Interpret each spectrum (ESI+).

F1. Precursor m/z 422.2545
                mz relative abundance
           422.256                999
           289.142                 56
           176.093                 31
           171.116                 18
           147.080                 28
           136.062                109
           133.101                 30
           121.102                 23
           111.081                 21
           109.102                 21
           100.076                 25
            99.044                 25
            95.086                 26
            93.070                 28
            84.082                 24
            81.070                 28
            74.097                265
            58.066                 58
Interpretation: By mass alone: 100.076 C5H10NO+, 99.044 C5H7O2+, 95.086 C7H11+, 93.070 C7H9+, 81.070 C6H9+, 74.097 C4H12N+. Retention 2.4 min.

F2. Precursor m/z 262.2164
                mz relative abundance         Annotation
           262.216                999        precursor
           205.158                 69 C14H21O+ (C3H7N lost)
           205.123                 61
           203.143                 62 C14H19O+ (C3H9N lost)
           161.096                 56         C11H13O+
           159.117                 72
           149.096                102         C10H13O+
           147.116                 72
           145.101                122
           136.062                324
           123.117                 63
           119.086                 89           C9H11+
           109.065                 75           C7H9O+
           107.086                 65           C8H11+
            99.044                 67
            93.070                 58            C7H9+
            81.070                 66            C6H9+
            71.050                 63           C4H7O+
Interpretation: Best ion formula, uncertain: C17H28NO+. Estimated probability 0.79. Retention 2.5 min.

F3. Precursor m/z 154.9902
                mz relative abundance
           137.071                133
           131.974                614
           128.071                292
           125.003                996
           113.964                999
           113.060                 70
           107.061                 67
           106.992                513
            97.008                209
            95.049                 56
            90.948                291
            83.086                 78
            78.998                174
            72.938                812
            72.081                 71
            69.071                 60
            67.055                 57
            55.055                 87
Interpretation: Probably not a sample metabolite as such: iron adduct ion, FeC4H7N2O+. Estimated probability 0.90. Retention 2.5 min.

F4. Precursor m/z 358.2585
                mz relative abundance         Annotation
           301.179                 29
           283.169                 39
           218.194                 35
           164.093                 27
           150.077                 38
           137.060                 28
           136.062                222
           110.097                 55
           107.086                 23
           100.076                 24
            99.044                 36
            93.070                 35
            85.065                 67           C5H9O+
            75.100                 43
            74.097                999
            70.066                 27
            58.066                 50
            57.071                 88            C4H9+
Interpretation: Best ion formula, uncertain: C19H36NO5+. Estimated probability 0.79. Retention 2.5 min.

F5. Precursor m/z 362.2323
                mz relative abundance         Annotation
           362.233                999        precursor
           305.259                429
           303.194                364
           286.187                185
           285.185                701 C19H25O2+ (C2H7NO2 lost)
           267.174                362 C19H23O+ (C2H9NO3 lost)
           149.096                172         C10H13O+
           147.080                198         C10H11O+
           136.062                394
           133.101                397
           131.086                257
           119.085                173           C9H11+
           107.086                220           C8H11+
            95.086                205           C7H11+
            85.065                359           C5H9O+
            74.097                719
            60.045                348
            58.066                275
Interpretation: Composition C21H32NO4+; not identified further. A better scan would help confirm this. Estimated probability 0.98. Retention 2.5 min.

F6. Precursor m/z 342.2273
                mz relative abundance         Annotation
           285.184                 74
           267.174                 66
           149.096                 28
           136.062                221
           133.101                 33
           131.086                 28
           119.085                 28
           109.065                 39
           100.076                 56
            99.044                 61          C5H7O2+
            95.050                 32
            93.070                 54            C7H9+
            85.065                 43           C5H9O+
            75.100                 55
            74.097                999
            60.045                 28
            58.066                127
            57.071                 74            C4H9+
Interpretation: Best ion formula, uncertain: C18H32NO5+. Estimated probability 0.79. Retention 2.5 min.

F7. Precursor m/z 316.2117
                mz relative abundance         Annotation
           257.153                 29
           241.159                 66
           239.143                 50
           199.112                 46         C14H15O+
           197.132                 64
           173.096                 42         C12H13O+
           149.096                 33
           147.080                 30
           145.101                 30
           136.062                138
           107.086                 50           C8H11+
            99.044                 37
            95.086                 35
            81.071                 42            C6H9+
            75.100                 44
            74.097                999
            60.045                 39
            57.071                 93            C4H9+
Interpretation: Best ion formula, uncertain: C16H30NO5+. Estimated probability 0.86. Retention 2.5 min.

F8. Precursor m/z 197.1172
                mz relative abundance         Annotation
           197.115                241
           179.106                429 C11H15O2+ (H2O lost)
           174.985                 97
           161.096                158 C11H13O+ (2 H2O lost)
           152.032                 88
           135.117                216
           133.101                231
           128.951                114
           121.101                186
           109.102                 91 C8H13+ (C3H4O3 lost)
           107.086                273 C8H11+ (C3H6O3 lost)
           100.076                302
            95.050                120           C6H7O+
            93.070                156            C7H9+
            83.086                102           C6H11+
            81.071                143            C6H9+
            74.097                999
            57.034                143           C3H5O+
Interpretation: Composition C11H17O3+; not identified further. Estimated probability 1.00. Retention 2.5 min.

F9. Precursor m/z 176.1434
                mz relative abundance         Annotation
           176.143                999        precursor
           161.133                 75
           161.120                172        C11H15N+•
           159.117                345
           158.081                 79
           149.012                 57
           148.097                239
           135.117                 87
           133.101                102
           128.071                101
           119.086                135 C9H11+ (C3H7N lost)
           108.081                 65 C7H10N+ (C5H8 lost)
           107.086                 85 C8H11+ (C4H7N lost)
           105.070                 80 C8H9+ (C4H9N lost)
           104.071                125
            93.071                 55 C7H9+ (C5H9N lost)
            88.022                 64
            57.034                 58
Interpretation: Composition C12H18N+; not identified further. A better scan would help confirm this. Estimated probability 0.97. Retention 2.5 min.

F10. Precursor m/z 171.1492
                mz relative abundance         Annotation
           171.149                901        precursor
           159.104                 93
           150.014                132
           149.940                391
           148.977                398
           146.081                506
           132.081                202
           132.066                122
           131.930                209
           131.086                141
           130.966                183
            90.904                177
            89.940                122
            89.071                999 C3H9N2O+ (C6H10 lost)
            83.086                307 C6H11+ (C3H8N2O lost)
            72.045                998 C3H6NO+ (C6H13N lost)
            57.034                930           C3H5O+
            55.055                165            C4H7+
Interpretation: C9H19N2O+; most likely C9H18N2O as [M+H]+. No structure assigned. Estimated probability 0.81. Retention 2.5 min.

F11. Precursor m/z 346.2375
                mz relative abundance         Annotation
           346.237                999        precursor
           288.203                 87
           287.200                350 C19H27O2+ (C2H5NO lost)
           269.190                 82 C19H25O+ (C2H7NO2 lost)
           247.169                 79 C16H23O2+ (C5H9NO lost)
           173.132                101
           147.080                 87         C10H11O+
           136.062                673
           133.101                120
           131.085                 73
           121.101                 72
           107.086                 80           C8H11+
           100.076                250         C5H10NO+
            99.044                202          C5H7O2+
            95.050                 76           C6H7O+
            93.070                316            C7H9+
            74.097                247          C4H12N+
            58.066                437           C3H8N+
Interpretation: Best ion formula, uncertain: C21H32NO3+. Estimated probability 0.61. Retention 2.5 min.
Candidates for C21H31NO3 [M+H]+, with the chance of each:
Samandaridine, CC12CCC3C(CCC4CC5NCC(O5)C43C)C1CC1OC(=O)CC12 0.14
CC(=O)OC1CC2C3CCC4C=C(O)C=CC4(C)C3CCC2(C)C1N 0.06
CC(=O)OC1=C(N)C2(C)CCC3C(CCC4CC(O)C=CC43C)C2C1 0.06
something else 0.74

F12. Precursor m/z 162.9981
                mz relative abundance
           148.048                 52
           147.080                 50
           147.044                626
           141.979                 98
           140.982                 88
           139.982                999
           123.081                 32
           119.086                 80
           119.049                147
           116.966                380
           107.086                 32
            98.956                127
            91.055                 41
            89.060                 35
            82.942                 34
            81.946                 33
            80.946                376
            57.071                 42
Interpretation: Likely inorganic or metal-containing ion. A better scan would help confirm this. Estimated probability 0.78. Retention 2.5 min.

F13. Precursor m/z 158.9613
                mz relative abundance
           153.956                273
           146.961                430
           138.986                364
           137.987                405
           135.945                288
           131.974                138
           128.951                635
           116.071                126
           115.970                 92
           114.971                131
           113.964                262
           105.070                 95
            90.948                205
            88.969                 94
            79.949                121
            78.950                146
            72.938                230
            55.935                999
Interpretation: Likely inorganic or metal-containing ion. Estimated probability 0.80. Retention 2.5 min.

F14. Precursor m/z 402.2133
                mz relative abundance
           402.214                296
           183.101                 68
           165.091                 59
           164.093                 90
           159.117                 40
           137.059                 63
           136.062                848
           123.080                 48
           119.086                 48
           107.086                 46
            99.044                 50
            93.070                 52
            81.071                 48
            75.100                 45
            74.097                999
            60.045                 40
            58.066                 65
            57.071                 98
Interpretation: By mass alone: 93.070 C7H9+. Retention 2.5 min.

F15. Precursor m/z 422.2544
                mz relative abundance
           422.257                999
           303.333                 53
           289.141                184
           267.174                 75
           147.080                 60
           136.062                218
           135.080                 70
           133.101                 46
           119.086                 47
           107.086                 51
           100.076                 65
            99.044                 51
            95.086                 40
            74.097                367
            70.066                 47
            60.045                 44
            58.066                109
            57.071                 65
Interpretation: By mass alone: 119.086 C9H11+, 107.086 C8H11+, 99.044 C5H7O2+. Retention 2.5 min.

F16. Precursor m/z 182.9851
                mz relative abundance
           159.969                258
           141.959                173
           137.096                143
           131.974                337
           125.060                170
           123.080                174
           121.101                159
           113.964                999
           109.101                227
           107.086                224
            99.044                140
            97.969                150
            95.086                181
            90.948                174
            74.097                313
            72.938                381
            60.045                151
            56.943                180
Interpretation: Likely inorganic or metal-containing ion. A better scan would help confirm this. Estimated probability 0.78. Retention 2.5 min.

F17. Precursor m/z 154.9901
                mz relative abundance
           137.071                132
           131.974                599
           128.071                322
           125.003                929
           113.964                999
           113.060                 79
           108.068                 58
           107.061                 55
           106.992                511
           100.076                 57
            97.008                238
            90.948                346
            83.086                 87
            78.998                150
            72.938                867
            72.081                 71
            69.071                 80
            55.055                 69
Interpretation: Probably not a sample metabolite as such: iron adduct ion, FeC4H7N2O+. Estimated probability 0.90. Retention 2.5 min.

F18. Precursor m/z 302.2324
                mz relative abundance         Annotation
           244.206                111
           227.180                 82
           185.132                 63          C14H17+
           178.122                 69
           164.093                 84
           136.112                 71
           136.062                797
           125.096                 65          C8H13O+
           119.086                 81           C9H11+
           107.086                117           C8H11+
           105.070                 65            C8H9+
            95.086                 75           C7H11+
            93.070                 73            C7H9+
            81.070                 62            C6H9+
            79.055                 81            C6H7+
            74.097                999
            60.045                 63
            57.070                109            C4H9+
Interpretation: Best ion formula, uncertain: C16H32NO4+. Estimated probability 0.88. Retention 2.5 min.

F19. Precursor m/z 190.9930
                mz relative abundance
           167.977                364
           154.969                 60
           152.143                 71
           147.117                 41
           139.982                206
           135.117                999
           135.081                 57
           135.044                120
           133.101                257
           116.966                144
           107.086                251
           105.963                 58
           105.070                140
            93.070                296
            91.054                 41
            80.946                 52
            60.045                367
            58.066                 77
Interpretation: Likely inorganic or metal-containing ion. A better scan would help confirm this. Estimated probability 0.78. Retention 2.5 min.

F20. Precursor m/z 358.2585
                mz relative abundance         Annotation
           301.181                 31
           283.170                 54
           164.093                 30
           150.078                 54
           136.062                132
           110.097                 36
           109.065                 34
           107.086                 27
           100.076                 36
            99.044                 30
            93.070                 38
            85.065                 53           C5H9O+
            75.100                 49
            74.097                999
            70.066                 26
            60.045                 33
            58.066                 84
            57.071                 88            C4H9+
Interpretation: Best ion formula, uncertain: C19H36NO5+. Estimated probability 0.79. Retention 2.6 min.

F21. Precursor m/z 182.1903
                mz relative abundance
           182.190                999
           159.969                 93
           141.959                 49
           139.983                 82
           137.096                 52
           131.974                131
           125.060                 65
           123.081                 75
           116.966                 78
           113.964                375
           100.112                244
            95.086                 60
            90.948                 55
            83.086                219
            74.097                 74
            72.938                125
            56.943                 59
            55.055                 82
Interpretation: Composition C12H24N+; not identified further. Retention 2.6 min.

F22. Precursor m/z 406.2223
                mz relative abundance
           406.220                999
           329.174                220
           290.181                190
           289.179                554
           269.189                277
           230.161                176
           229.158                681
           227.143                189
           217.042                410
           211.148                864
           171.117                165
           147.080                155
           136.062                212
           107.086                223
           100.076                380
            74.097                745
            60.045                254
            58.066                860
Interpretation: By mass alone: 147.080 C10H11O+, 107.086 C8H11+, 100.076 C5H10NO+, 74.097 C4H12N+. Retention 2.6 min.

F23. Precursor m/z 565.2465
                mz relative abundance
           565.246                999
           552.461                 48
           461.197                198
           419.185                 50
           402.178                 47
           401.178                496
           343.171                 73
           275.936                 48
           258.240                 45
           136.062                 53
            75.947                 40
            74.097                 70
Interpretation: By mass alone: 74.097 C4H12N+. Retention 2.6 min.

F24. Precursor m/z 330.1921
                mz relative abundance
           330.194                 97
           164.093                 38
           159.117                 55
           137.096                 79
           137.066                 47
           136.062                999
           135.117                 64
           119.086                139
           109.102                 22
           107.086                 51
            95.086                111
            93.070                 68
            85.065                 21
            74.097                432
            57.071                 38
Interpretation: By mass alone: 137.096 C9H13O+, 119.086 C9H11+, 107.086 C8H11+, 95.086 C7H11+, 93.070 C7H9+, 74.097 C4H12N+. Retention 2.6 min.

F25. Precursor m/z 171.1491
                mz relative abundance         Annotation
           171.149                771        precursor
           150.014                119
           149.940                343
           148.977                321
           146.081                444
           145.101                 87
           132.081                221
           132.066                118
           131.930                204
           131.086                145
           130.966                121
            90.904                167
            89.941                128
            89.071                999 C3H9N2O+ (C6H10 lost)
            83.086                255 C6H11+ (C3H8N2O lost)
            72.045                905 C3H6NO+ (C6H13N lost)
            57.034                746           C3H5O+
            55.055                160            C4H7+
Interpretation: C9H19N2O+; most likely C9H18N2O as [M+H]+. No structure assigned. Estimated probability 0.81. Retention 2.6 min.

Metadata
Source given for the study: environmental samples
Mass spectrometer: Q Exactive HF
Preparation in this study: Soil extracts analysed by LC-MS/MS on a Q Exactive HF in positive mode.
Method: positive mode LC-MS/MS, Q Exactive HF
Material: forest soil
Setting: forest
Dataset: Tuebingen Forest Soil Meta-Metabolome
